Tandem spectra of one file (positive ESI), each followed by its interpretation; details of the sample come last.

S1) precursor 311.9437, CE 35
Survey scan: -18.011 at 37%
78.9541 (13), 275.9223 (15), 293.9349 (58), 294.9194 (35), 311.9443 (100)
Reads as inorganic or metal-containing ion. A better scan would help confirm this. Elutes at 21.3 min.

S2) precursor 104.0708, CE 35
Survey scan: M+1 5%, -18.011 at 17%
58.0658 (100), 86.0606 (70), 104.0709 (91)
[M+H]+ of C4H9NO2; a weak lead is 3-aminoisobutanoic acid, CC(CN)C(=O)O or something close to it. Elutes at 21.5 min.
Chance of each structure for C4H9NO2 [M+H]+: 0.50 3-aminoisobutanoic acid, CC(CN)C(=O)O; 0.50 other
Fragment ions: 104.0709 C4H10NO2+ precursor; 86.0606 C4H8NO+ loss of H2O; 58.0658 C3H8N+ loss of CH2O2

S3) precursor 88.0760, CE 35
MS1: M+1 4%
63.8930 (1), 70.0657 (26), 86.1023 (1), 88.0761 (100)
C4H10NO+; most likely C4H9NO as [M+H]+. No structure assigned. A better scan would help confirm this. Elutes at 21.5 min.
Chance of each structure for C4H9NO [M+H]+: 0.18 2-(1-Aziridinyl)ethanol, OCCN1CC1; 0.05 Isobutyramide, CC(C)C(N)=O; 0.03 Dimethylacetamide, CC(=O)N(C)C; 0.74 other
Fragment ions: 88.0761 C4H10NO+ precursor; 70.0657 C4H8N+ loss of H2O

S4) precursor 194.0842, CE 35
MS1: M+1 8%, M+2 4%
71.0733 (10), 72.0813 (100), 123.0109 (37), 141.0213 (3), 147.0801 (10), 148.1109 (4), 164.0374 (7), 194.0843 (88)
Tentative composition C7H16NO3S+. Elutes at 21.6 min.
Fragment ions: 194.0843 C7H16NO3S+ precursor; 164.0374 C5H10NO3S+ loss of C2H6; 123.0109 C3H7O3S+ loss of C4H9N; 72.0813 C4H10N+ loss of C3H6O3S

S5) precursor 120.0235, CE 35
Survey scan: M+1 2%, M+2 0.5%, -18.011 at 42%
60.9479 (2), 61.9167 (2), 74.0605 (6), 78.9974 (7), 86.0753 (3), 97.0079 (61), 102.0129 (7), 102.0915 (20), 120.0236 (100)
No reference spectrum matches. No confident formula. Losses from the precursor: H2O to 102.0129. Elutes at 21.6 min.

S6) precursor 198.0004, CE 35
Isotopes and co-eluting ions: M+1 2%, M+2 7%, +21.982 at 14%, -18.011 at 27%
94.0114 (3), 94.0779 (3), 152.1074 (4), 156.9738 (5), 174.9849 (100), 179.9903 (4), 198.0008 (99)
Reads as inorganic or metal-containing ion. Elutes at 21.6 min.

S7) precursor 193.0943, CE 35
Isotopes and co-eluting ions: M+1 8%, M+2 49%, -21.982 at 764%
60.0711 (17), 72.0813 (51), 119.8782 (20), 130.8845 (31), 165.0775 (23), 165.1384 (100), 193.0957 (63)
Composition C8H14N2NaO2+; not identified further. Another ion of the same compound would help confirm this. Elutes at 21.7 min.

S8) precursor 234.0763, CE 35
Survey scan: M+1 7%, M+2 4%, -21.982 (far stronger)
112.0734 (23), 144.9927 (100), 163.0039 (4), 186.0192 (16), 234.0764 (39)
[M+Na]+ of C7H17NO4S; best candidate, uncertain: C[N+](C)(CCO)CCCS(=O)(=O)[O-]. Likely class: Organic sulfonic acids and derivatives. Elutes at 21.7 min.
Chance of each structure for C7H17NO4S [M+Na]+: 0.53 C[N+](C)(CCO)CCCS(=O)(=O)[O-]; 0.47 other
Fragment ions: 234.0764 C7H17NNaO4S+ precursor; 144.9927 C3H6NaO3S+ loss of C4H11NO; 112.0734 C4H11NNaO+ loss of C3H6O3S

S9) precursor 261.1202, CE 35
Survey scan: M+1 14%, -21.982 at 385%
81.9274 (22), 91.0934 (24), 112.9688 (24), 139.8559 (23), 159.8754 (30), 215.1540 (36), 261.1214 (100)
Composition C12H18N2NaO3+; not identified further. Another ion of the same compound would help confirm this. Much of the strong signal is not assigned to this ion. Elutes at 21.7 min.

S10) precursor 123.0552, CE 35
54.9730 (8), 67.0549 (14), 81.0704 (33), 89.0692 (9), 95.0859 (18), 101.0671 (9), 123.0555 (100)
Composition C6H7N2O+; not identified further. A better scan would help confirm this. The spectrum may be mixed. Elutes at 21.8 min.

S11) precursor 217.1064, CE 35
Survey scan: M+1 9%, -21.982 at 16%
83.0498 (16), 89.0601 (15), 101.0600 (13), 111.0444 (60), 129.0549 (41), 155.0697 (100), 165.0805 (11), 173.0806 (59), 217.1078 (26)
[M+H]+ of C10H16O5; a weak lead is Lactone G (AA-DEG), O=C1CCCCC(=O)OCCOCCO1 or something close to it. Elutes at 21.8 min.
Chance of each structure for C10H16O5 [M+H]+: 0.31 Lactone G (AA-DEG), O=C1CCCCC(=O)OCCOCCO1; 0.69 other
Fragment ions: 217.1078 C10H17O5+ precursor; 173.0806 C8H13O4+ loss of C2H4O; 155.0697 C8H11O3+ loss of C2H6O2; 129.0549 C6H9O3+ loss of C4H8O2; 111.0444 C6H7O2+ loss of C4H10O3; 101.0600 C5H9O2+ loss of C5H8O3; 89.0601 C4H9O2+ loss of C6H8O3; 83.0498 C5H7O+ loss of C5H10O4

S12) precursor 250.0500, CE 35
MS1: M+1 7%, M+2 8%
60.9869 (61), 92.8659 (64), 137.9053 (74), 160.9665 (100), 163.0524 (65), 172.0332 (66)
Reads as inorganic or metal-containing ion. Elutes at 21.9 min.

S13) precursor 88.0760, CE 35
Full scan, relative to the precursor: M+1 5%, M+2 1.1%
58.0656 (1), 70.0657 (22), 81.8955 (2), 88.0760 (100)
C4H10NO+; most likely C4H9NO as [M+H]+. No structure assigned. A better scan would help confirm this. Elutes at 21.9 min.
Chance of each structure for C4H9NO [M+H]+: 0.12 Dimethylacetamide, CC(=O)N(C)C; 0.05 1-hydroxy-2,2-dimethylaziridine, CC1(C)CN1O; 0.05 Isobutyramide, CC(C)C(N)=O; 0.78 other
Fragment ions: 88.0760 C4H10NO+ precursor; 70.0657 C4H8N+ loss of H2O; 58.0656 C3H8N+ loss of CH2O

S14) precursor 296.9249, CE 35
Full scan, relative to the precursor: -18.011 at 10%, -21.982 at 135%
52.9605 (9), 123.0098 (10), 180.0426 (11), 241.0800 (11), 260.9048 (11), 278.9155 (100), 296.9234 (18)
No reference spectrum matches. No confident formula. Losses from the precursor: H2O to 278.9155, 2 H2O to 260.9048. Elutes at 22.0 min.

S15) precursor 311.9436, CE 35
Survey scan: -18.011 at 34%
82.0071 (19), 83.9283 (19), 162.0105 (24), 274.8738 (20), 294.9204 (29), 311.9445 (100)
Reads as inorganic or metal-containing ion. Elutes at 22.0 min.

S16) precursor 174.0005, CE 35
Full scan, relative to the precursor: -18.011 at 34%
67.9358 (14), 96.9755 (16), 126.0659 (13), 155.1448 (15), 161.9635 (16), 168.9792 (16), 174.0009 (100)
Reads as inorganic or metal-containing ion. Elutes at 22.0 min.

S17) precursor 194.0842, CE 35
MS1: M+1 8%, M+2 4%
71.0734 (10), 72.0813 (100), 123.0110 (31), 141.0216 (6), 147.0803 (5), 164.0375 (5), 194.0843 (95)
Tentative composition C7H16NO3S+. Elutes at 22.1 min.
Fragment ions: 194.0843 C7H16NO3S+ precursor; 164.0375 C5H10NO3S+ loss of C2H6; 123.0110 C3H7O3S+ loss of C4H9N; 72.0813 C4H10N+ loss of C3H6O3S

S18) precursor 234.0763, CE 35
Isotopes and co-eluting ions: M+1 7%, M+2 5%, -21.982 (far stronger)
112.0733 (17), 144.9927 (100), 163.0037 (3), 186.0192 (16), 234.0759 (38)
[M+Na]+ of C7H17NO4S; best candidate, uncertain: C[N+](C)(CCO)CCCS(=O)(=O)[O-]. Likely class: Organic sulfonic acids and derivatives. Elutes at 22.1 min.
Chance of each structure for C7H17NO4S [M+Na]+: 0.53 C[N+](C)(CCO)CCCS(=O)(=O)[O-]; 0.47 other
Fragment ions: 234.0759 C7H17NNaO4S+ precursor; 144.9927 C3H6NaO3S+ loss of C4H11NO; 112.0733 C4H11NNaO+ loss of C3H6O3S

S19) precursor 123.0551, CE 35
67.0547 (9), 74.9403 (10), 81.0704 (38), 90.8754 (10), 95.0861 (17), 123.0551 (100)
Composition C6H7N2O+; not identified further. A better scan would help confirm this. The spectrum may be mixed. Elutes at 22.2 min.

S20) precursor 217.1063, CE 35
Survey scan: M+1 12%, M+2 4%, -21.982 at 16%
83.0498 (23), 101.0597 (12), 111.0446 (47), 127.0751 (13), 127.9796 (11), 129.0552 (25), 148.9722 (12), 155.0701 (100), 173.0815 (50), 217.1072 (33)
[M+H]+ of C10H16O5; a weak lead is Lactone G (AA-DEG), O=C1CCCCC(=O)OCCOCCO1 or something close to it. Elutes at 22.2 min.
Chance of each structure for C10H16O5 [M+H]+: 0.30 Lactone G (AA-DEG), O=C1CCCCC(=O)OCCOCCO1; 0.70 other
Fragment ions: 217.1072 C10H17O5+ precursor; 173.0815 C8H13O4+ loss of C2H4O; 155.0701 C8H11O3+ loss of C2H6O2; 129.0552 C6H9O3+ loss of C4H8O2; 127.0751 C7H11O2+ loss of C3H6O3; 111.0446 C6H7O2+ loss of C4H10O3; 101.0597 C5H9O2+ loss of C5H8O3; 83.0498 C5H7O+ loss of C5H10O4

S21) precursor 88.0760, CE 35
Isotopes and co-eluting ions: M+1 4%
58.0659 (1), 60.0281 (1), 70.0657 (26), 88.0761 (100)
C4H10NO+; most likely C4H9NO as [M+H]+. No structure assigned. A better scan would help confirm this. Elutes at 22.3 min.
Chance of each structure: 0.16 2-(1-Aziridinyl)ethanol, OCCN1CC1 as [M+H]+; 0.06 Morpholine, C1COCCN1 as [M+H]+; 0.05 Diethanolamine, OCCNCCO as [M+H-H2O]+; 0.03 pyrrolidin-3-ol, OC1CCNC1 as [M+H]+; 0.70 other
Fragment ions: 88.0761 C4H10NO+ precursor; 70.0657 C4H8N+ loss of H2O; 58.0659 C3H8N+ loss of CH2O

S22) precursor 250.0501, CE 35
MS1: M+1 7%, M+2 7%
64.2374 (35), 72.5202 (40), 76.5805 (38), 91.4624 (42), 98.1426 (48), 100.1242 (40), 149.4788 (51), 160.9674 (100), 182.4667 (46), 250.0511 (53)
Composition C7H17KNO4S+; not identified further. Another ion of the same compound would help confirm this. Much of the strong signal is not assigned to this ion. Elutes at 22.3 min.

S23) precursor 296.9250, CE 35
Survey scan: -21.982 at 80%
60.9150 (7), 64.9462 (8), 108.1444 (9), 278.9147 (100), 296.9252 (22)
Reads as inorganic or metal-containing ion. Elutes at 22.3 min.

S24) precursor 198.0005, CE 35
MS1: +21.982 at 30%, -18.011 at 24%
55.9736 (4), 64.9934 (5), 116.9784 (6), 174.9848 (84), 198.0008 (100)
Reads as inorganic or metal-containing ion. Elutes at 22.4 min.

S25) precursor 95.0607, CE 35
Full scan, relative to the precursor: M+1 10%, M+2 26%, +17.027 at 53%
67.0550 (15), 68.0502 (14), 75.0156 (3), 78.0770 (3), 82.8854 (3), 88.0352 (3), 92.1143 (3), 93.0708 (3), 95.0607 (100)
Composition C5H7N2+; not identified further. A better scan would help confirm this. Elutes at 22.4 min.

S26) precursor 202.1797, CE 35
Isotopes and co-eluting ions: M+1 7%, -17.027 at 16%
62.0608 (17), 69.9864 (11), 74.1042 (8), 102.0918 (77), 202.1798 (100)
[M+H]+ of C11H23NO2, probably 4-Hydroxy-1-(2-hydroxyethyl)-2,2,6,6-tetramethylpiperidine, CC1(C)CC(O)CC(C)(C)N1CCO. Elutes at 22.4 min.
Chance of each structure for C11H23NO2 [M+H]+: 0.77 4-Hydroxy-1-(2-hydroxyethyl)-2,2,6,6-tetramethylpiperidine, CC1(C)CC(O)CC(C)(C)N1CCO; 0.23 other
Fragment ions: 202.1798 C11H24NO2+ precursor; 102.0918 C5H12NO+ loss of C6H12O; 62.0608 C2H8NO+ loss of C9H16O

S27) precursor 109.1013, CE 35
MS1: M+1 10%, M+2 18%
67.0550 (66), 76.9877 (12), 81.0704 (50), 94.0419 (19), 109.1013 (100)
Tentative composition C8H13+. Elutes at 22.4 min.
Fragment ions: 109.1013 C8H13+ precursor; 81.0704 C6H9+ loss of C2H4; 67.0550 C5H7+ loss of C3H6

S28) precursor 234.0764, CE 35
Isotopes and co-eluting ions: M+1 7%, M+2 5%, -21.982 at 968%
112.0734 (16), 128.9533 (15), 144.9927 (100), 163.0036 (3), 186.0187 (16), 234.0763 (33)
[M+Na]+ of C7H17NO4S; best candidate, uncertain: C[N+](C)(CCO)CCCS(=O)(=O)[O-]. Likely class: Organic sulfonic acids and derivatives. Elutes at 22.5 min.
Chance of each structure for C7H17NO4S [M+Na]+: 0.53 C[N+](C)(CCO)CCCS(=O)(=O)[O-]; 0.47 other
Fragment ions: 234.0763 C7H17NNaO4S+ precursor; 144.9927 C3H6NaO3S+ loss of C4H11NO; 112.0734 C4H11NNaO+ loss of C3H6O3S

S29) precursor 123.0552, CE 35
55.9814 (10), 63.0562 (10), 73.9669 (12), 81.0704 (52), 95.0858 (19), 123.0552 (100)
Tentative composition C6H7N2O+. The spectrum may be mixed. Elutes at 22.5 min.

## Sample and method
Source: Mus musculus
Mass spectrometer: Thermo Q Exactive Orbitrap
Sample metadata: material: placenta; genotype: Akita (diabetic dam); method: HILIC, polarity switching, 13C-glucose tracing; chromatography: HILIC; SeQuant ZIC-HILIC (150 x 2.1mm,5um)
Data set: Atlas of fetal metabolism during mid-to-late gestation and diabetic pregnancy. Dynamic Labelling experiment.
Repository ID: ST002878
